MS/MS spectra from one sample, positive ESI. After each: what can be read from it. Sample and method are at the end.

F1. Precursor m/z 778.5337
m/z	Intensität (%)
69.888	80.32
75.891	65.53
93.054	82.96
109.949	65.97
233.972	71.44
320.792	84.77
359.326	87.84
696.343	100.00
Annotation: Composition C42H78NNaO8P+; not identified further. This ion alone may not settle the call. Much of the strong signal is not assigned to this ion. tR 0.6 min. Energy setting: 30.

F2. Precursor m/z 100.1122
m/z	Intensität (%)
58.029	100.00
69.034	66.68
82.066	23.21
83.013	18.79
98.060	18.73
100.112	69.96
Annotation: Best ion formula, uncertain: C6H14N+. The spectrum may be mixed. tR 0.7 min. Energy setting: 30.

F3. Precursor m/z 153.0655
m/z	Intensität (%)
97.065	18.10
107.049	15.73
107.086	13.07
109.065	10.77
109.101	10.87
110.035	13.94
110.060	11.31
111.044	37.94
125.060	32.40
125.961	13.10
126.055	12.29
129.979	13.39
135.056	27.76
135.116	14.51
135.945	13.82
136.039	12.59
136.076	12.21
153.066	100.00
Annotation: Ion C7H9N2O2+, likely [M+H]+ of C7H8N2O2; structure open. The spectrum may be mixed. tR 0.7 min. Energy setting: 30.

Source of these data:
Source: Mus musculus
Mass spectrometer: Thermo Q Exactive Orbitrap
Study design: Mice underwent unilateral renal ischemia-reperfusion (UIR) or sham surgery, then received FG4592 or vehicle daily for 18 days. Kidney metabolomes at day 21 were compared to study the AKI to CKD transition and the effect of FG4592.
Material: kidney
Time: day 21 after surgery
Method: positive mode
Strain: C57BL/6
Treatment: sham surgery
Data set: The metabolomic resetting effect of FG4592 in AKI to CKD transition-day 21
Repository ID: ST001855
